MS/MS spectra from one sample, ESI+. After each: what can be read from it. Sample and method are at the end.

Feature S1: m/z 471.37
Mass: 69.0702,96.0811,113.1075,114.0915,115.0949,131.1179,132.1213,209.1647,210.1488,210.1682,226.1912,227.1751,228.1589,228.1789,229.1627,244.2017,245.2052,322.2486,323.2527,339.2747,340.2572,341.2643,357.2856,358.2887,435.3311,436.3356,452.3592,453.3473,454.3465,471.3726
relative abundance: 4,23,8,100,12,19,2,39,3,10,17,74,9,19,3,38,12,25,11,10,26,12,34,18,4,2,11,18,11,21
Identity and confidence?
Low-mass fragments fit 131.1179 C6H15N2O+, 114.0915 C6H12NO+, 113.1075 C6H13N2+, 96.0811 C6H10N+. RT 85 s.

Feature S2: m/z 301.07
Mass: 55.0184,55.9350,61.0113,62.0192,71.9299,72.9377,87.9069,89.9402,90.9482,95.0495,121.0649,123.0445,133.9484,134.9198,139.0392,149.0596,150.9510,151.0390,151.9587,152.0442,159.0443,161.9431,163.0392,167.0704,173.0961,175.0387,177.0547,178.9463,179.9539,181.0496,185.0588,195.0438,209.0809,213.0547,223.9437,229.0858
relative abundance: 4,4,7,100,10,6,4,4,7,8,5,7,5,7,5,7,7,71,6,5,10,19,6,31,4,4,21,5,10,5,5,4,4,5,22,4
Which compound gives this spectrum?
The ion at 151.0390 would be the monomer if this is a proton-bound dimer. Low-mass fragments fit 123.0445 C7H7O2+, 95.0495 C6H7O+. RT 54 s.

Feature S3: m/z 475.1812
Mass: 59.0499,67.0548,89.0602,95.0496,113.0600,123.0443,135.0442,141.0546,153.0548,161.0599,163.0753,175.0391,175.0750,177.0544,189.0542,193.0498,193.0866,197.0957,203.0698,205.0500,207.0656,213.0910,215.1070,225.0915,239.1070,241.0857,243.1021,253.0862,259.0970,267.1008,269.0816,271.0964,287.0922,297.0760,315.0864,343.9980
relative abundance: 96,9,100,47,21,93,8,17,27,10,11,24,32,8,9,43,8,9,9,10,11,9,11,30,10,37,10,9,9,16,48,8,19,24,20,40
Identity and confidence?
Low-mass fragments fit 153.0548 C8H9O3+, 141.0546 C7H9O3+, 123.0443 C7H7O2+, 113.0600 C6H9O2+, 95.0496 C6H7O+, 89.0602 C4H9O2+. RT 70 s.

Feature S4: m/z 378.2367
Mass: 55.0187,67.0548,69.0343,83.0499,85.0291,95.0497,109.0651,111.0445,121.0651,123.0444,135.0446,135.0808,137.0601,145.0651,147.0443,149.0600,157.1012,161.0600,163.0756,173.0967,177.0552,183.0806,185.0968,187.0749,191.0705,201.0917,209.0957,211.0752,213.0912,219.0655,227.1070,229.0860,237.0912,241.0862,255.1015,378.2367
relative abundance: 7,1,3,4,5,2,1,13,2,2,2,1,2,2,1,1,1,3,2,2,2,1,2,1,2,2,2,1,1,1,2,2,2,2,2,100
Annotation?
Low-mass fragments fit 157.1012 C12H13+, 137.0601 C8H9O2+, 135.0808 C9H11O+, 123.0444 C7H7O2+, 121.0651 C8H9O+, 111.0445 C6H7O2+, 109.0651 C7H9O+, 95.0497 C6H7O+. RT 97 s.

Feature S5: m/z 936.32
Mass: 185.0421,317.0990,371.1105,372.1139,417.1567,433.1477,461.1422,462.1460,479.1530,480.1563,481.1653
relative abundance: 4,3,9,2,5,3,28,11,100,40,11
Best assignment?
Tentative composition C42H56NaO22+. The selected precursor is its M+1 isotope peak. Estimated probability 0.71. RT 96 s.

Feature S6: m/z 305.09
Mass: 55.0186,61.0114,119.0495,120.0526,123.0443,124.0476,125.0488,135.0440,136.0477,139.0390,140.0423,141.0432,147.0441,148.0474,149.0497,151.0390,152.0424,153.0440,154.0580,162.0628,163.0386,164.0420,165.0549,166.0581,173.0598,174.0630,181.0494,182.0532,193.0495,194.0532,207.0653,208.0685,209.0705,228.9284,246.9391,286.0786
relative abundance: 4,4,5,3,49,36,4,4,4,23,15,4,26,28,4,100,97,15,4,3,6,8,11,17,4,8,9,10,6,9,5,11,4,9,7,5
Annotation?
Low-mass fragments fit 139.0390 C7H7O3+, 123.0443 C7H7O2+. RT 53 s.

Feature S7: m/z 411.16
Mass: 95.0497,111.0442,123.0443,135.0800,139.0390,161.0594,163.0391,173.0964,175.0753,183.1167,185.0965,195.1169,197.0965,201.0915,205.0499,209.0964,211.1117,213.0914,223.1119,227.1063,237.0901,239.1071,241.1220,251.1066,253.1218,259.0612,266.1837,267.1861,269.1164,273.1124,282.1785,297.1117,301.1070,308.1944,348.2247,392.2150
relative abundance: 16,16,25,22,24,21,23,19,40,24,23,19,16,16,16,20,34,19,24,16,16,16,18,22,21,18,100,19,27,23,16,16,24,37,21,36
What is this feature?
Low-mass fragments fit 139.0390 C7H7O3+, 123.0443 C7H7O2+, 111.0442 C6H7O2+, 95.0497 C6H7O+. RT 78 s.

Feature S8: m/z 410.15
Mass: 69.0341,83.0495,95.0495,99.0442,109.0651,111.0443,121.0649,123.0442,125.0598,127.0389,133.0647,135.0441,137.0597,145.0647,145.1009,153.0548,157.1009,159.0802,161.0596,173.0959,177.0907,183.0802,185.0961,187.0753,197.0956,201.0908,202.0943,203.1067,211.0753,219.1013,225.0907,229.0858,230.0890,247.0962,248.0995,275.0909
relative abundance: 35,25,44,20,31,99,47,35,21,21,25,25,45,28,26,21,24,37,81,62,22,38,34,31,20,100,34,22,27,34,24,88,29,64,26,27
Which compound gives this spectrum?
Low-mass fragments fit 173.0959 C12H13O+, 153.0548 C8H9O3+, 145.0647 C10H9O+, 133.0647 C9H9O+, 127.0389 C6H7O3+, 125.0598 C7H9O2+, 123.0442 C7H7O2+, 121.0649 C8H9O+, 111.0443 C6H7O2+, 109.0651 C7H9O+, 99.0442 C5H7O2+, 95.0495 C6H7O+, 83.0495 C5H7O+, 69.0341 C4H5O+. RT 84 s.

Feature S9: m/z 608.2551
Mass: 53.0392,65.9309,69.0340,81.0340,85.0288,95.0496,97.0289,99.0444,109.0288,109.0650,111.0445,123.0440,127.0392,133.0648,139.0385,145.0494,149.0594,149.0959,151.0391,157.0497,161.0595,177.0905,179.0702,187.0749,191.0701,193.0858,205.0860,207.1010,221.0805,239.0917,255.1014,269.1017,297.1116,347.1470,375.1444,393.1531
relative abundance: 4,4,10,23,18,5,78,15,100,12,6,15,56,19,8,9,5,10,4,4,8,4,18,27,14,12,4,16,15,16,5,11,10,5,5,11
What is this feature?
Low-mass fragments fit 149.0959 C10H13O+, 127.0392 C6H7O3+, 123.0440 C7H7O2+, 111.0445 C6H7O2+, 109.0650 C7H9O+, 109.0288 C6H5O2+, 99.0444 C5H7O2+, 97.0289 C5H5O2+, 85.0288 C4H5O2+, 81.0340 C5H5O+, 69.0340 C4H5O+. RT 75 s.

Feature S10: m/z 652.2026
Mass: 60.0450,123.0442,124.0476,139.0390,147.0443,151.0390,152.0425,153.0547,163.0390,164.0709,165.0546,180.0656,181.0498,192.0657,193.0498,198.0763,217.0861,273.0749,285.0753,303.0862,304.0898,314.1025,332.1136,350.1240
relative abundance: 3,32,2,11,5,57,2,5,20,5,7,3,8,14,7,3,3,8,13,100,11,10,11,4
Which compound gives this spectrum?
Low-mass fragments fit 139.0390 C7H7O3+, 123.0442 C7H7O2+. RT 76 s.

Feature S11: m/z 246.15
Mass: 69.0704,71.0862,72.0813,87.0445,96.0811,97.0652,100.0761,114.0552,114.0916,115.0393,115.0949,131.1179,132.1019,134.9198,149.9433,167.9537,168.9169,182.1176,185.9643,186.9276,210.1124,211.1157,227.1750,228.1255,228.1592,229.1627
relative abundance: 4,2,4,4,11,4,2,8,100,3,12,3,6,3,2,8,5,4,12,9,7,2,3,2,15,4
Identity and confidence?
Low-mass fragments fit 114.0916 C6H12NO+, 114.0552 C5H8NO2+, 96.0811 C6H10N+. RT 63 s.

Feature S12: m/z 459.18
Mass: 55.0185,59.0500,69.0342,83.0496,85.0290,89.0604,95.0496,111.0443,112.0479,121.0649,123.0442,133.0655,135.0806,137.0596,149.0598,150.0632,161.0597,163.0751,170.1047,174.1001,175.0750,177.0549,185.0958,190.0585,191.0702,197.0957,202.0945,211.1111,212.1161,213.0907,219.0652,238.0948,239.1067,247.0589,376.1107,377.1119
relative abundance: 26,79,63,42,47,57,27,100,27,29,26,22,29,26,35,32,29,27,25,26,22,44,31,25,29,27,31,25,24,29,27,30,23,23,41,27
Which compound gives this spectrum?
Low-mass fragments fit 135.0806 C9H11O+, 123.0442 C7H7O2+, 121.0649 C8H9O+, 111.0443 C6H7O2+, 95.0496 C6H7O+, 85.0290 C4H5O2+, 83.0496 C5H7O+. RT 96 s.

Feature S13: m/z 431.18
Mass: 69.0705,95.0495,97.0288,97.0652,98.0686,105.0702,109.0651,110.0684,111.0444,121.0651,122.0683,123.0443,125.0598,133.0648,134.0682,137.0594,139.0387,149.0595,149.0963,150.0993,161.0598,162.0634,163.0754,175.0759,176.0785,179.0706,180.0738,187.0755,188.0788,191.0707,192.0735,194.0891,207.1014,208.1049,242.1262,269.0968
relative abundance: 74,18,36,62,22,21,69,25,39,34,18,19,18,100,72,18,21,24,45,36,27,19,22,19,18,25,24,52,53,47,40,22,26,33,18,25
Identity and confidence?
Low-mass fragments fit 149.0963 C10H13O+, 125.0598 C7H9O2+, 123.0443 C7H7O2+, 121.0651 C8H9O+, 111.0444 C6H7O2+, 109.0651 C7H9O+, 105.0702 C8H9+, 97.0652 C6H9O+, 97.0288 C5H5O2+, 95.0495 C6H7O+. RT 69 s.

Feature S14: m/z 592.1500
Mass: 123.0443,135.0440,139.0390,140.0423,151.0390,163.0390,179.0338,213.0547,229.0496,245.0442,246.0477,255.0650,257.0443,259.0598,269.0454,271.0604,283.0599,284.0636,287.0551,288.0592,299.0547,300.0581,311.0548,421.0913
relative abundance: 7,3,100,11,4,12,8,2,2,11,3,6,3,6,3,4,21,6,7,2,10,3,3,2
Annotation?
Low-mass fragments fit 139.0390 C7H7O3+, 123.0443 C7H7O2+. RT 59 s.

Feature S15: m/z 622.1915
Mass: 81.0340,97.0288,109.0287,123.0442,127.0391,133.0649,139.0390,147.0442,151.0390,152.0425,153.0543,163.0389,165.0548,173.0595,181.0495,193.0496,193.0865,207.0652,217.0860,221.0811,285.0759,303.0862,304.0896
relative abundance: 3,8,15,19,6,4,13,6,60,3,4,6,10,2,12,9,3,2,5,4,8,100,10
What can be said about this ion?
Low-mass fragments fit 151.0390 C8H7O3+, 139.0390 C7H7O3+, 127.0391 C6H7O3+, 123.0442 C7H7O2+, 109.0287 C6H5O2+, 97.0288 C5H5O2+. RT 92 s.

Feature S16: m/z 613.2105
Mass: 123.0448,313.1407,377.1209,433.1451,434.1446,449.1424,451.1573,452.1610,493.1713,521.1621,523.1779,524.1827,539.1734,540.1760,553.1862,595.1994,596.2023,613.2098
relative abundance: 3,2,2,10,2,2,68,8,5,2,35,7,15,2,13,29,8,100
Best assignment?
No confident match or formula. RT 75 s.

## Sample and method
Organism or sample type: Euphorbiaceae
Acquired on: Q-Exactive Plus
Preparation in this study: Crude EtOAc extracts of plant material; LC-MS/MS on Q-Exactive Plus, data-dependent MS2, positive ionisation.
Material: plant crude extract
Method: Q-Exactive Plus, ddMS2, positive mode
Setting: New Caledonia
Extract: ethyl acetate
Project: New Caledonian Euphorbiaceae part2
